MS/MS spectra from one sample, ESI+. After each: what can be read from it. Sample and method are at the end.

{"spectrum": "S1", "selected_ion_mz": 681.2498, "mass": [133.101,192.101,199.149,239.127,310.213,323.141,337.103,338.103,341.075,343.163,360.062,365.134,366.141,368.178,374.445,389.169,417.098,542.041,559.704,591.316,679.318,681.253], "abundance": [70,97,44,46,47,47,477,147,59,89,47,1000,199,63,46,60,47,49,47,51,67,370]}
Best ion formula, uncertain: C34H42NaO13+. This ion alone may not settle the call. Estimated probability 0.73. Retention time: 3.8 min.
Peaks: 681.253 C34H42NaO13+ (precursor); 366.141 C29H18+•; 365.134 C20H22NaO5+; 337.103 C18H18NaO5+; 323.141 C22H20NaO+; 239.127 C13H19O4+; 199.149 C15H19+; 133.101 C10H13+

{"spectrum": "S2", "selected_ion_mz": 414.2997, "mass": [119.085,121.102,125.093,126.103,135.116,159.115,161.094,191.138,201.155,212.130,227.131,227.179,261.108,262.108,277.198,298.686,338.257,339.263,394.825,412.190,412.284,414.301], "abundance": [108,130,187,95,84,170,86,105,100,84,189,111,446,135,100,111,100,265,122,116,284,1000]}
Best ion formula, uncertain: C26H40NO3+. A better scan would help confirm this. Retention time: 4.1 min.

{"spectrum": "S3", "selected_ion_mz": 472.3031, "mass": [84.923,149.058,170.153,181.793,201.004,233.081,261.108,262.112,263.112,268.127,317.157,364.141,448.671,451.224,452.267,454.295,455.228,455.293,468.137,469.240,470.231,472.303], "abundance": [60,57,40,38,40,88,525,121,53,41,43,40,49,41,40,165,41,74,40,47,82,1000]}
Best ion formula, uncertain: C26H43NNaO5+. Retention time: 4.3 min.

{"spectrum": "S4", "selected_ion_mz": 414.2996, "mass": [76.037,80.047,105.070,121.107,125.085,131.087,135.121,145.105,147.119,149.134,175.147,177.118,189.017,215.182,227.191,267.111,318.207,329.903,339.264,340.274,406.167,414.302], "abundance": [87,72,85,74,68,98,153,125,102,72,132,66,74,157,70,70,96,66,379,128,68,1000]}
Best ion formula, uncertain: C26H40NO3+. Possibly formed in the source. Retention time: 4.6 min.

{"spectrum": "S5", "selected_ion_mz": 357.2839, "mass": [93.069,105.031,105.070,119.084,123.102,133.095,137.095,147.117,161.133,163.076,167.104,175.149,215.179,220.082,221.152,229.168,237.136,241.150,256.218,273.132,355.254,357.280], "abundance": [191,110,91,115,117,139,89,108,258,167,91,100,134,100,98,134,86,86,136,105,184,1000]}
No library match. Formula: undetermined. Small ions: 147.117 C11H15+, 105.070 C8H9+, 93.069 C7H9+. Retention time: 4.7 min.

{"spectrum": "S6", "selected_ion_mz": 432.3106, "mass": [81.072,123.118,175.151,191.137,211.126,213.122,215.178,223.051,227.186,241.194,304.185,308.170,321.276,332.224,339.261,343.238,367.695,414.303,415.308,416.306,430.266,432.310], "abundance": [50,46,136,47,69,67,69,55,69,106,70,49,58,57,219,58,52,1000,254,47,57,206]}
Composition C26H42NO4+; not identified further. Retention time: 4.7 min.

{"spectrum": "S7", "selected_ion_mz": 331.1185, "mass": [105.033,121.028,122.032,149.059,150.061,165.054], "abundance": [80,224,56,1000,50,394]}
Likely formula C18H18O6 ([M+H]+, ion C18H19O6+). Likely class: Benzene and substituted derivatives. A better scan would help confirm this. Estimated probability 0.92. Retention time: 5.4 min.
Chance of each structure for C18H18O6 [M+H]+: O=C(OCCOCCOC(=O)c1ccc(O)cc1)c1ccccc1 (in silico): 0.15; O=C(OCCOCCOC(=O)c1ccccc1O)c1ccccc1 (in silico): 0.06; something else: 0.79
Peaks: 165.054 C9H9O3+; 149.059 C9H9O2+; 121.028 C7H5O2+; 105.033 C7H5O+

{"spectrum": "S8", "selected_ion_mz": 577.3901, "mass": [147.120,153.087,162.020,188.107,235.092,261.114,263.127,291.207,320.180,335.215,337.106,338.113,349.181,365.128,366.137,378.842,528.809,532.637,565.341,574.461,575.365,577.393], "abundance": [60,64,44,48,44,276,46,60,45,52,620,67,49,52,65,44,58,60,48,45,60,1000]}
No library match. Formula: undetermined. Retention time: 5.6 min.

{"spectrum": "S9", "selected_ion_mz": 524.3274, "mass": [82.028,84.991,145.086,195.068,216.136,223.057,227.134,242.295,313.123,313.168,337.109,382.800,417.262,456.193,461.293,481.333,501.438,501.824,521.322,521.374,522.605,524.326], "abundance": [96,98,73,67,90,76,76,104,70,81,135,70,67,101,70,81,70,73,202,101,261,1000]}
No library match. Formula: undetermined. Small ions: 145.086 C7H13O3+. Retention time: 7.5 min.

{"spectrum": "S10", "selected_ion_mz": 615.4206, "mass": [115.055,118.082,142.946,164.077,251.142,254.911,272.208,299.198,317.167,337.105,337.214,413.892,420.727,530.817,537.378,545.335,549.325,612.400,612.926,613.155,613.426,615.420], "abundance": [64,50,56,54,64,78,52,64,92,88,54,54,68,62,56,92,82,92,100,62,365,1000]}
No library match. Formula: undetermined. Small ions: 115.055 C9H7+. Retention time: 7.7 min.

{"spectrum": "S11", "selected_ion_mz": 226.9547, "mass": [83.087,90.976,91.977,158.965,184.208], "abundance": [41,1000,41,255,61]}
Reads as salt cluster ion (C3HO4F3Na3+). Estimated probability 0.97. Retention time: 8.7 min.

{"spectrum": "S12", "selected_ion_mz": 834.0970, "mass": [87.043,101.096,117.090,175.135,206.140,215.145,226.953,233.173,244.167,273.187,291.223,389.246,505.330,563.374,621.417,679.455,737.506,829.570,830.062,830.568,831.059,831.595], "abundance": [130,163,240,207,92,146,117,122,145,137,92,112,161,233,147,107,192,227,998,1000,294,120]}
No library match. Formula: undetermined. Small ions: 101.096 C6H13O+. Retention time: 9.0 min.

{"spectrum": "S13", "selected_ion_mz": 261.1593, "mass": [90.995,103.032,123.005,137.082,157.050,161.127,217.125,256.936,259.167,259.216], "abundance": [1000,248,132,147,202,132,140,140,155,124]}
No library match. Formula: undetermined. Retention time: 9.6 min.

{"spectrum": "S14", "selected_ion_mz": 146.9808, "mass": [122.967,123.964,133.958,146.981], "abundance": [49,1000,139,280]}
Likely inorganic or metal-containing ion. Estimated probability 0.80. Retention time: 10.3 min.

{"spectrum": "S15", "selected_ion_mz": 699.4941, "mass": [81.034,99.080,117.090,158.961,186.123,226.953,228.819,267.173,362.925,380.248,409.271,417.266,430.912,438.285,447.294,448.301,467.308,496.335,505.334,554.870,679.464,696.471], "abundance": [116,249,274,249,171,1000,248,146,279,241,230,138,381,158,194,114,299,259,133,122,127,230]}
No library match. Formula: undetermined. Small ions: 99.080 C6H11O+. Retention time: 10.5 min.

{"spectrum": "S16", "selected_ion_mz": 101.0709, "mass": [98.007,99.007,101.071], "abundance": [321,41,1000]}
Best ion formula, uncertain: C4H9N2O+. Retention time: 11.1 min.

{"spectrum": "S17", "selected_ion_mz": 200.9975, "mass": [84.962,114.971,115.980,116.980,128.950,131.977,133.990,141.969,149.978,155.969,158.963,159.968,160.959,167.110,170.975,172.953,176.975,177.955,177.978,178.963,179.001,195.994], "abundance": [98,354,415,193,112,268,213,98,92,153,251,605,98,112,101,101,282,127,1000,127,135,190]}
Likely inorganic or metal-containing ion. Estimated probability 0.65. Retention time: 11.2 min.

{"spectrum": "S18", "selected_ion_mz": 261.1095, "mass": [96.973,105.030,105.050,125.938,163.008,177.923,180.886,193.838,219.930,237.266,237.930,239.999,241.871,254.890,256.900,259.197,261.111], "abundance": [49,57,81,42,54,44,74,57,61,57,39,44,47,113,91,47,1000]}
Best ion formula, uncertain: C13H18NaO4+. This ion alone may not settle the call. Retention time: 11.2 min.

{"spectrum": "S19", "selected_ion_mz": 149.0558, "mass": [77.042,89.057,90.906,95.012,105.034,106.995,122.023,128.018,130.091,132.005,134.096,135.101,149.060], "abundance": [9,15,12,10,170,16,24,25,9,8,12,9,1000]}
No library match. Formula: undetermined. Retention time: 12.7 min.

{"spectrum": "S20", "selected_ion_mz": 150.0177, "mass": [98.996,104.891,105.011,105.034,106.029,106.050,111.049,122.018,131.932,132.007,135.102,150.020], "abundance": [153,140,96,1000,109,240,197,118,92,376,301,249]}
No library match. Formula: undetermined. Precursor loses H2O to 132.007, CO2 to 106.029. Retention time: 12.8 min.

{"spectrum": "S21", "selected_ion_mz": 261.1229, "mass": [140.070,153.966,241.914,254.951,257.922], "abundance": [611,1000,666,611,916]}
Best ion formula, uncertain: C14H17N2O3+. Retention time: 12.8 min.

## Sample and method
Species: Homo sapiens
Instrument: maXis
Material: feces
Dataset: Danone fermentation study
